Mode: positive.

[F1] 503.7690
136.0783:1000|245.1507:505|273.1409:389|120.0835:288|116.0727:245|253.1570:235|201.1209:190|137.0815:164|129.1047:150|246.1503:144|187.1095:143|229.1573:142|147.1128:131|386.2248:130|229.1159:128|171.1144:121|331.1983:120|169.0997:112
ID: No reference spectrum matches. No formula scored well. Small ions: 147.1128 C6H15N2O2+. Eluted at 208 s.

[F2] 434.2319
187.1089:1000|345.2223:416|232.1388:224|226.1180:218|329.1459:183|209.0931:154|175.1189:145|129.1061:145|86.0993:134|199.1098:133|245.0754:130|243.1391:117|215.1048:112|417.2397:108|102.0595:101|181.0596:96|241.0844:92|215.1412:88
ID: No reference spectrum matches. No formula scored well. Eluted at 218 s.

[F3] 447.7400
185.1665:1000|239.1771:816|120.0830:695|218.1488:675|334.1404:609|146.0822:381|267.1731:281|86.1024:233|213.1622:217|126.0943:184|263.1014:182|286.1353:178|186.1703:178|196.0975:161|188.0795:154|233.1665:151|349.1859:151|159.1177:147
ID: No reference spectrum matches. No formula scored well. Small ions: 159.1177 C12H15+, 146.0822 C6H12NO3+. Eluted at 215 s.

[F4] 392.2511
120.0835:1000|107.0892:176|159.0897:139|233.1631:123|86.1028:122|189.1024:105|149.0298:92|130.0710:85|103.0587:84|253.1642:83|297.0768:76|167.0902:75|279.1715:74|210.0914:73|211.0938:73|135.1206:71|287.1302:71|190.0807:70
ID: Best ion formula, uncertain: C21H34N3O4+. Some main peaks are unassigned, so the spectrum may be mixed. Eluted at 240 s.

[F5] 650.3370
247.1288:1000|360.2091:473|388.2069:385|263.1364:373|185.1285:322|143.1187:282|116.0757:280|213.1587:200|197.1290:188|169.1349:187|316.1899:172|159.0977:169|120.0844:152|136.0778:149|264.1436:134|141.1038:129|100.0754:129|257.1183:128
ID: Ion C31H48N5O10+, likely [M+H]+ of C31H47N5O10; structure open. This scan alone may not settle the call. Estimated probability 0.74. Eluted at 228 s.
Annotated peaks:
- m/z 100.0754 C5H10NO+
- m/z 143.1187 C7H15N2O+
- m/z 169.1349 C9H17N2O+
- m/z 185.1285 C9H17N2O2+
- m/z 197.1290 C10H17N2O2+
- m/z 247.1288 C10H19N2O5+
- m/z 257.1183 C16H17O3+
- m/z 263.1364 C9H19N4O5+
- m/z 360.2091 C11H30N5O8+

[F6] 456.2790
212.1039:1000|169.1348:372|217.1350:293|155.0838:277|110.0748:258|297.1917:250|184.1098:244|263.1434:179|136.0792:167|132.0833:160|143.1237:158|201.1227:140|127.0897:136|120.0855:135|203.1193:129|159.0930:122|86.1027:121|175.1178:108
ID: Best ion formula, uncertain: C21H38N5O6+. Estimated probability 0.71. Eluted at 211 s.
Possible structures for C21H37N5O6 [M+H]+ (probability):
- CCC(C)C(NC(=O)C(NC(=O)CNC(=O)C1CCCN1C(=O)CN)C(C)CC)C(=O)O (in silico) (0.12)
- none of these (0.88)
Annotated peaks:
- m/z 159.0930 C10H11N2+
- m/z 169.1348 C9H17N2O+
- m/z 203.1193 C12H15N2O+
- m/z 212.1039 C9H14N3O3+
- m/z 217.1350 C13H17N2O+
- m/z 297.1917 C14H25N4O3+

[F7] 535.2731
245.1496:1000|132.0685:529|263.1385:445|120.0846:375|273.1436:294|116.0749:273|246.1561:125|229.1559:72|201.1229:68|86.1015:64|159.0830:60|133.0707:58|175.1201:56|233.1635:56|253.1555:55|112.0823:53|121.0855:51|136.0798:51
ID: Ion C26H39N4O8+, likely [M+H]+ of C26H38N4O8; structure open. Likely class: Polypeptides. Estimated probability 0.89. Eluted at 221 s.
Annotated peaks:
- m/z 132.0685 C8H8N2+•
- m/z 175.1201 C6H15N4O2+
- m/z 201.1229 C9H17N2O3+
- m/z 229.1559 C11H21N2O3+
- m/z 245.1496 C11H21N2O4+
- m/z 253.1555 C13H21N2O3+
- m/z 263.1385 C14H19N2O3+
- m/z 273.1436 C12H21N2O5+

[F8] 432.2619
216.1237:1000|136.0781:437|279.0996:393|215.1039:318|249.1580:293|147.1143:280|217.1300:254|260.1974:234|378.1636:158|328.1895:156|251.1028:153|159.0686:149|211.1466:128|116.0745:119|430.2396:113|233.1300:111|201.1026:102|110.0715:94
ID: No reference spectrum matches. No formula scored well. Eluted at 223 s.

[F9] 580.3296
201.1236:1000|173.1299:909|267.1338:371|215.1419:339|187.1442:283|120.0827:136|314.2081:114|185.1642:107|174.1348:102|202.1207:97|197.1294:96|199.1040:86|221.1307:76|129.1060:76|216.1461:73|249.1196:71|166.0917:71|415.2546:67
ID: Best ion formula, uncertain: C28H46N5O8+. This scan alone may not settle the call. Estimated probability 0.78. Eluted at 233 s.
Annotated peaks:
- m/z 173.1299 C8H17N2O2+
- m/z 187.1442 C9H19N2O2+
- m/z 197.1294 C10H17N2O2+
- m/z 199.1040 C4H15N4O5+
- m/z 201.1236 C9H17N2O3+
- m/z 215.1419 C13H17N3+•
- m/z 249.1196 C8H17N4O5+
- m/z 267.1338 C13H19N2O4+
- m/z 314.2081 C15H28N3O4+
- m/z 415.2546 C19H35N4O6+

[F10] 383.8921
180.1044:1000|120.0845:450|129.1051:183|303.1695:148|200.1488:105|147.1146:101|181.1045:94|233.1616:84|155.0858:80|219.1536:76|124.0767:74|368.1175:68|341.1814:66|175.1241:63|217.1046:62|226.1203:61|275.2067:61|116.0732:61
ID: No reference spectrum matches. No formula scored well. Small ions: 155.0858 C12H11+, 124.0767 C7H10NO+. Eluted at 227 s.

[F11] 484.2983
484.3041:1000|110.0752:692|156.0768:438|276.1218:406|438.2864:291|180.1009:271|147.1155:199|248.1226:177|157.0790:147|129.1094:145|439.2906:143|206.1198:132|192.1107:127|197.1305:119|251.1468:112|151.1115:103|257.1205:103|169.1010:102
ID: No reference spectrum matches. No formula scored well. Small ions: 169.1010 C13H13+, 156.0768 C6H10N3O2+. Eluted at 241 s.

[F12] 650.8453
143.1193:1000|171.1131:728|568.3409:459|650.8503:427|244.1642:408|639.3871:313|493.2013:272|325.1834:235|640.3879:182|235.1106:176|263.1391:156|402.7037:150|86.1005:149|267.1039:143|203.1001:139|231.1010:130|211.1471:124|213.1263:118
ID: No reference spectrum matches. No formula scored well. Small ions: 143.1193 C7H15N2O+. Eluted at 218 s.

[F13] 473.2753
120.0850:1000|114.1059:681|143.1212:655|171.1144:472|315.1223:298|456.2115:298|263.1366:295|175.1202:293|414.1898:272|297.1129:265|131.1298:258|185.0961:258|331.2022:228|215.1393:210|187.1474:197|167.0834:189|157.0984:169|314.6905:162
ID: Best ion formula, uncertain: C25H37N4O5+. This scan alone may not settle the call. Eluted at 223 s.

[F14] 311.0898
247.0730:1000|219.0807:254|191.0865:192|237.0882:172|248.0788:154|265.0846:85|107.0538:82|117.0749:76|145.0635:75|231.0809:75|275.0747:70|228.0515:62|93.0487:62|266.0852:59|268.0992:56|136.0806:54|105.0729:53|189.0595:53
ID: Composition C18H15O5+; not identified further. Eluted at 233 s.

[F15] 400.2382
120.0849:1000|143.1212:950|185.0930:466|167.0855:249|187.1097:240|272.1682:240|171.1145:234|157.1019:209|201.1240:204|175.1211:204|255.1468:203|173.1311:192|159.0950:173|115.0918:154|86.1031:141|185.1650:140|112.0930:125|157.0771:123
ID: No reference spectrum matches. No formula scored well. Small ions: 157.1019 C12H13+. Eluted at 215 s.

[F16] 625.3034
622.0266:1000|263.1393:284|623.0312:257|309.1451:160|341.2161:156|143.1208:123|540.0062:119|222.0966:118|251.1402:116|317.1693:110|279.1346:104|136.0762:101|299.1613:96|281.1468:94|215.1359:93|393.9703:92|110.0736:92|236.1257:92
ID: Best ion formula, uncertain: C29H45N4O11+. This scan alone may not settle the call. Some main peaks are unassigned, so the spectrum may be mixed. Eluted at 225 s.

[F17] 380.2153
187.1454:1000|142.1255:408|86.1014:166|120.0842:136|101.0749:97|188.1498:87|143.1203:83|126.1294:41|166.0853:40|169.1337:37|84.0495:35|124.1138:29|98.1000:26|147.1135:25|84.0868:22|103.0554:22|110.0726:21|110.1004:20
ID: Ion C19H30N3O5+, likely [M+H]+ of C19H29N3O5; structure open. Estimated probability 0.90. Eluted at 209 s.
Possible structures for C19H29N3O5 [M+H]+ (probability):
- Thr-Leu-Phe, CC(C)CC(NC(=O)C(N)C(C)O)C(=O)NC(Cc1ccccc1)C(=O)O (0.12)
- Thr-Ile-Phe, CCC(C)C(NC(=O)C(N)C(C)O)C(=O)NC(Cc1ccccc1)C(=O)O (0.11)
- none of these (0.77)
Annotated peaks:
- m/z 187.1454 C9H19N2O2+

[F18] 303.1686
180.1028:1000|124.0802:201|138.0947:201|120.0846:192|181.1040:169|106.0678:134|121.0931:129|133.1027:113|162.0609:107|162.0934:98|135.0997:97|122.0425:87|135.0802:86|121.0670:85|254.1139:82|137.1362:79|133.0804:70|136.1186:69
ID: Ion C17H23N2O3+, likely [M+H]+ of C17H22N2O3; structure open. Some main peaks are unassigned, so the spectrum may be mixed. Eluted at 229 s.

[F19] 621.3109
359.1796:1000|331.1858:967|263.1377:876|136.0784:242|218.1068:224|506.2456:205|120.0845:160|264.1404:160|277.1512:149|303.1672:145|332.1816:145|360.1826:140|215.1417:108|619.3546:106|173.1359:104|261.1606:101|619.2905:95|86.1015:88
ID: Ion C30H45N4O10+, likely [M+H]+ of C30H44N4O10; structure open. This scan alone may not settle the call. Estimated probability 0.84. Eluted at 236 s.
Annotated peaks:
- m/z 215.1417 C13H17N3+•
- m/z 218.1068 C12H14N2O2+•
- m/z 261.1606 C15H21N2O2+
- m/z 277.1512 C10H21N4O5+
- m/z 303.1672 C12H23N4O5+
- m/z 331.1858 C15H27N2O6+
- m/z 332.1816 C14H26N3O6+
- m/z 506.2456 C29H34N2O6+•

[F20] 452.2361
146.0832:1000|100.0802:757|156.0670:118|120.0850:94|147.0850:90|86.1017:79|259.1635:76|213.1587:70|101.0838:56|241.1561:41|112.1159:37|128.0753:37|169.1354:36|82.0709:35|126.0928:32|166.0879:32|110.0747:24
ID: Best ion formula, uncertain: C22H34N3O7+. This scan alone may not settle the call. Eluted at 216 s.

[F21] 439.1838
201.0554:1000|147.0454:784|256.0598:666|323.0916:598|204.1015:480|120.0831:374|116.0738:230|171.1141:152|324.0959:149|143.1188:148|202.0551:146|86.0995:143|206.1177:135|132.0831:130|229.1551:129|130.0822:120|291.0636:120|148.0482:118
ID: Ion C24H27N2O6+, likely [M+H]+ of C24H26N2O6; structure open. This scan alone may not settle the call. Estimated probability 0.70. Eluted at 218 s.
Annotated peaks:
- m/z 143.1188 C7H15N2O+
- m/z 147.0454 C9H7O2+
- m/z 171.1141 C8H15N2O2+
- m/z 201.0554 C12H9O3+
- m/z 204.1015 C12H14NO2+
- m/z 206.1177 C12H16NO2+
- m/z 256.0598 C14H10NO4+
- m/z 291.0636 C13H11N2O6+
- m/z 323.0916 C19H15O5+

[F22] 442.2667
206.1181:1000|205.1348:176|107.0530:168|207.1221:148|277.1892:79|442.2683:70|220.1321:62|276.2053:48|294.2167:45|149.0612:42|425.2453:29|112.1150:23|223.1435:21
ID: Ion C25H36N3O4+, likely [M+H]+ of C25H35N3O4; structure open. Estimated probability 0.86. Eluted at 206 s.
Possible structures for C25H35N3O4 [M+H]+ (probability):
- NCCCCN(CCCNC(=O)CCc1ccc(O)cc1)C(=O)CCc1ccc(O)cc1 (in silico) (0.11)
- O=C(CCc1ccc(O)cc1)NCCCCNCCCNC(=O)CCc1ccc(O)cc1 (in silico) (0.05)
- none of these (0.84)
Annotated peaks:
- m/z 205.1348 C12H17N2O+
- m/z 206.1181 C12H16NO2+
- m/z 294.2167 C16H28N3O2+
- m/z 442.2683 C25H36N3O4+ precursor

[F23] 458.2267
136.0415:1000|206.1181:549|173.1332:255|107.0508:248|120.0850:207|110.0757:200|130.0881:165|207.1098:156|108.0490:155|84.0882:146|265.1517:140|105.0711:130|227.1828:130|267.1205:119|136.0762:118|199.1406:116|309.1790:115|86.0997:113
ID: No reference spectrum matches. No formula scored well. Small ions: 173.1332 C13H17+, 105.0711 C8H9+. Eluted at 235 s.

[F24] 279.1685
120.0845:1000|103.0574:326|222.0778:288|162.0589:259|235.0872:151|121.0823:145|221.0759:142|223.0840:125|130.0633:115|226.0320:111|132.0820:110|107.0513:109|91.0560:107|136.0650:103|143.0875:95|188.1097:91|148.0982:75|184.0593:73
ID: Ion C15H23N2O3+, likely [M+H]+ of C15H22N2O3; structure open. Some main peaks are unassigned, so the spectrum may be mixed. Eluted at 204 s.

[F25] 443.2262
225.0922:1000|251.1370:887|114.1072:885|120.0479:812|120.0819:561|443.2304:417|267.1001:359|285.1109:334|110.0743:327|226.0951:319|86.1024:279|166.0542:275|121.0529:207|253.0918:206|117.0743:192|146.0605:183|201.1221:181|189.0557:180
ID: Best ion formula, uncertain: C23H31N4O5+. This scan alone may not settle the call. Eluted at 227 s.

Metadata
Sample origin: Mus musculus
Mass spectrometer: maXis 4G
Study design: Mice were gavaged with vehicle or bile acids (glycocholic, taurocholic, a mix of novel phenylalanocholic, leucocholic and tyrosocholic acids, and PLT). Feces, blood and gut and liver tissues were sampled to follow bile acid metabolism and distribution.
Material: colon
Extract: methanol-water (7:3)
Treatment: taurocholic acid gavage
Data set: Bile acids gavage experiment
Keywords: bile acids, mice
